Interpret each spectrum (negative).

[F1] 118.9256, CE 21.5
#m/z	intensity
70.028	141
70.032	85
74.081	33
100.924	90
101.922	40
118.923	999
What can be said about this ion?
Reads as inorganic or metal-containing ion. A better scan would help confirm this. The spectrum may be mixed. Retention time: 27.3 min.

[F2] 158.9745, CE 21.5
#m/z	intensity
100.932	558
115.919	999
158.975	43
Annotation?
Reads as inorganic or metal-containing ion. Retention time: 27.3 min.

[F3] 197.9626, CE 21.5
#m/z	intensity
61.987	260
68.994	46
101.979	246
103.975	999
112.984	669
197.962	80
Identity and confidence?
Reads as inorganic or metal-containing ion. Retention time: 27.3 min.

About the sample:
Organism: Solanum lycopersicum
Acquired on: Thermo Q Exactive Plus Orbitrap
Run details: material: roots; treatment: control (no waterlogging); extract: isopropanol/chloroform/methanol lipid extraction; strain: Moneymaker; method: C30 reversed phase, negative mode; chromatography: Reversed phase; Thermo Accucore C30 (150 x 2.1mm,2.6um)
Data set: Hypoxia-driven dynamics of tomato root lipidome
